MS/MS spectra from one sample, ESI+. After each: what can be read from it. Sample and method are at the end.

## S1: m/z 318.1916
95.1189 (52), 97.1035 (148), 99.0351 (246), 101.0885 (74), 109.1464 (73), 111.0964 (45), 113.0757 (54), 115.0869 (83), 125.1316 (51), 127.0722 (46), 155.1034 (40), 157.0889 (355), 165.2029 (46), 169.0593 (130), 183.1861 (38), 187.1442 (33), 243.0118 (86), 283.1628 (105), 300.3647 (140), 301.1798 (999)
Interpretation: Ion formula C15H28NO6+; adduct and structure open. A better scan would help confirm this. Much of the strong signal is not assigned to this ion. RT = 7.1 min

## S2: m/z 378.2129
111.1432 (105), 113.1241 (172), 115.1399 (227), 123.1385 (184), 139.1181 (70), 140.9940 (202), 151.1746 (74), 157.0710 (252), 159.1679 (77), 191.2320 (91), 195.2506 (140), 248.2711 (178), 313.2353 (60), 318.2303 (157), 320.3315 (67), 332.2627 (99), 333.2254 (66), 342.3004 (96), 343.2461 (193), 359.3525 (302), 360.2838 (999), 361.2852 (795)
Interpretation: Best ion formula, uncertain: C17H32NO8+. A better scan would help confirm this. Much of the strong signal is not assigned to this ion. RT = 7.1 min

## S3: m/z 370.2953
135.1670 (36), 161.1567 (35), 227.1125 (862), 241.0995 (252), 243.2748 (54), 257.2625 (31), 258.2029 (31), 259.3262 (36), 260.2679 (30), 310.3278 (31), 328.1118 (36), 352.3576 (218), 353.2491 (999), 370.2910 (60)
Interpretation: Best ion formula, uncertain: C21H40NO4+. A better scan would help confirm this. Much of the strong signal is not assigned to this ion. RT = 7.2 min

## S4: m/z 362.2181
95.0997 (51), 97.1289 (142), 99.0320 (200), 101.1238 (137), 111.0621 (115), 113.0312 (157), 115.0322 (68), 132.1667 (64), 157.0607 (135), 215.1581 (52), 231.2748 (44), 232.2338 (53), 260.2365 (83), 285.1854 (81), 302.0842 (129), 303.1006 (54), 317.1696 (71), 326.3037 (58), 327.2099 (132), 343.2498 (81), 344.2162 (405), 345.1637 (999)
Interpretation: Ion formula C17H32NO7+; adduct and structure open. A better scan would help confirm this. Much of the strong signal is not assigned to this ion. RT = 7.4 min

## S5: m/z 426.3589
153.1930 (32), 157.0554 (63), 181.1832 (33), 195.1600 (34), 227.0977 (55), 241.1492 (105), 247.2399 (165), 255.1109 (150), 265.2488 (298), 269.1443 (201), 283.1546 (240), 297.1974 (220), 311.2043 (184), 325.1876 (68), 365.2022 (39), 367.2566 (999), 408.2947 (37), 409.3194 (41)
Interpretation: Best ion formula, uncertain: C25H48NO4+. A better scan would help confirm this. Much of the strong signal is not assigned to this ion. RT = 7.5 min

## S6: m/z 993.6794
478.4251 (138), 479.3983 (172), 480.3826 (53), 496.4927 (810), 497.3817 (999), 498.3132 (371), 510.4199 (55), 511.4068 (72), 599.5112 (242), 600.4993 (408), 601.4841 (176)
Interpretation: Best ion formula, uncertain: C48H101N2O14P2+. What was isolated is the M+2 isotope of that ion. RT = 7.6 min

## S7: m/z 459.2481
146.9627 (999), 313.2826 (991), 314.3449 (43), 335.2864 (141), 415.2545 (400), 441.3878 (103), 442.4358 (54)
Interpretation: Best ion formula, uncertain: C21H41NaO7P+. A better scan would help confirm this. RT = 7.6 min

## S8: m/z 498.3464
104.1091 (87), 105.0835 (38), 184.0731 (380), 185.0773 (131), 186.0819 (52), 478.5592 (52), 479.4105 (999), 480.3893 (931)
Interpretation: Best ion formula, uncertain: C24H51NO7P+. What was isolated is the M+2 isotope of that ion. RT = 7.7 min

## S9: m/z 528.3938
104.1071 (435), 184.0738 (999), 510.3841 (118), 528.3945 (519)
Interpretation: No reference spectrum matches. No formula scored well. Mass differences fit H2O to 510.3841. Small ions: 104.1071 C5H14NO+. Often a marker: 104.1071 (choline); isomers are possible. RT = 7.8 min

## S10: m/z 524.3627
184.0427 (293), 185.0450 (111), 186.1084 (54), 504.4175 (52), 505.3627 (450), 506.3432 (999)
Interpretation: Ion formula C26H53NO7P+; adduct and structure open. What was isolated is the M+2 isotope of that ion. RT = 7.8 min

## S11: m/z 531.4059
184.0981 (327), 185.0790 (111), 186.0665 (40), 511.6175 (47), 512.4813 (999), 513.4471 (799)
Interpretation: Best ion formula, uncertain: C33H55O5+. A better scan would help confirm this. Much of the strong signal is not assigned to this ion. RT = 7.8 min

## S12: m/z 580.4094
97.0645 (115, C6H9O+), 99.0439 (126, C5H7O2+), 102.0095 (54), 104.1072 (405, C5H14NO+), 113.0602 (100, C6H9O2+), 115.0755 (105, C6H11O2+), 141.8612 (56), 184.0739 (999, C5H15NO4P+), 198.9858 (70), 337.0221 (62), 357.9796 (58), 393.0855 (128), 457.4446 (62), 483.9599 (59), 524.2496 (120), 525.1800 (193)
Interpretation: Best ion formula, uncertain: C28H59N3O7P+. A better scan would help confirm this. RT = 7.8 min

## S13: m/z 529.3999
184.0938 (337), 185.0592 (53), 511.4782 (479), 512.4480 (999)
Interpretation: Best ion formula, uncertain: C32H53N2O4+. A better scan would help confirm this. Much of the strong signal is not assigned to this ion. RT = 7.8 min

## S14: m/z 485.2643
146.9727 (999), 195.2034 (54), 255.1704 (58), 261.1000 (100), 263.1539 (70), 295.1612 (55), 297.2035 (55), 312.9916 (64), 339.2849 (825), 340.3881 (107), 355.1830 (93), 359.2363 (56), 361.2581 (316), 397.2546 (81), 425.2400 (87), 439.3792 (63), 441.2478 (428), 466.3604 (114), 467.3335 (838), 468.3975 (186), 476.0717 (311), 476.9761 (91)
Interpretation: Ion formula C23H43NaO7P+; adduct and structure open. A better scan would help confirm this. RT = 7.9 min

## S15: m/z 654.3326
184.0740 (173, C5H15NO4P+), 337.0213 (45), 369.1834 (88, C19H30O5P+), 393.0887 (93, C15H23O8P2+), 469.0944 (53), 525.1849 (222), 539.7933 (30), 581.2446 (999, C29H43O8P2+ (C4H11N lost)), 598.2713 (87, C29H46NO8P2+ (C4H8 lost)), 637.3074 (477, C33H51O8P2+ (NH3 lost)), 654.3335 (82, C33H54NO8P2+ precursor)
Interpretation: Best ion formula, uncertain: C33H54NO8P2+. RT = 7.9 min.
Possible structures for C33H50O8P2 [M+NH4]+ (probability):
  0.33 CC(C)(C)c1ccc(OP2(=O)OCC3(CO2)COP(=O)(Oc2ccc(C(C)(C)C)cc2C(C)(C)C)OC3)c(C(C)(C)C)c1
  0.67 none of these

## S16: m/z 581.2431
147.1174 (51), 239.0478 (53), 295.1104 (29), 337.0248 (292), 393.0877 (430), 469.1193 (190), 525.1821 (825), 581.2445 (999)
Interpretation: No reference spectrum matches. Tentative formulas, best first: C29H43O8P2+, score 0.17; C23H42NaO15+, score 0.13. Mass differences fit C4H8 to 525.1821. Small ions: 147.1174 C11H15+. RT = 8.0 min

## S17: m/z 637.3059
337.0247 (65, C11H15O8P2+), 393.0875 (156, C15H23O8P2+), 469.1191 (42, C21H27O8P2+ (C12H24 lost)), 525.1818 (375, C25H35O8P2+ (C8H16 lost)), 581.2443 (999, C29H43O8P2+ (C4H8 lost)), 637.3075 (125, C33H51O8P2+ precursor)
Interpretation: Best ion formula, uncertain: C33H51O8P2+. Another ion of the same compound would help confirm this. RT = 8.0 min

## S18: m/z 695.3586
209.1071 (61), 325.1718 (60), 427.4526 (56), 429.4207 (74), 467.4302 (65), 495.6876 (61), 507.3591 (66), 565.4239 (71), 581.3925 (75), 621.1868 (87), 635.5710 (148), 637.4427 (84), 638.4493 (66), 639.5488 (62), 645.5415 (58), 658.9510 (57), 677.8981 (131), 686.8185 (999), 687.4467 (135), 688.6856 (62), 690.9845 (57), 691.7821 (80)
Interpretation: Best ion formula, uncertain: C35H57N2O8P2+. Another ion of the same compound would help confirm this. Much of the strong signal is not assigned to this ion. RT = 8.0 min

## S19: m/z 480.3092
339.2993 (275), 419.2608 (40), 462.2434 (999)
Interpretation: Best ion formula, uncertain: C23H47NO7P+. A better scan would help confirm this. Much of the strong signal is not assigned to this ion. RT = 8.1 min

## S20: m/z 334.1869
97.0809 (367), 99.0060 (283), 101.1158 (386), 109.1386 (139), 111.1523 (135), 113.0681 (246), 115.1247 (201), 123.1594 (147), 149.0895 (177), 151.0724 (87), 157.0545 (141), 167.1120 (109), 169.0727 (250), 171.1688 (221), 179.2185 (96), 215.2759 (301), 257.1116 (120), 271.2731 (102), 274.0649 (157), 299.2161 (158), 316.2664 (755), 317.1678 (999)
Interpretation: Best ion formula, uncertain: C15H28NO7+. A better scan would help confirm this. Much of the strong signal is not assigned to this ion. RT = 8.1 min

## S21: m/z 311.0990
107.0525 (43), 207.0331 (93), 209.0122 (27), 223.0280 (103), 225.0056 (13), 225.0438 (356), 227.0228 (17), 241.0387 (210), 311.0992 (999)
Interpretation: Likely siloxane background ion. RT = 8.4 min

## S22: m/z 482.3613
104.1071 (999, C5H14NO+), 125.0001 (40, C2H6O4P+), 133.0863 (34), 184.0740 (206, C5H15NO4P+), 482.3604 (535, C24H53NO6P+ precursor)
Interpretation: Probably LPC O-16:0, C24H52NO6P, as [M+H]+. RT = 8.4 min

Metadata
Instrument: LTQ Velos ETD
This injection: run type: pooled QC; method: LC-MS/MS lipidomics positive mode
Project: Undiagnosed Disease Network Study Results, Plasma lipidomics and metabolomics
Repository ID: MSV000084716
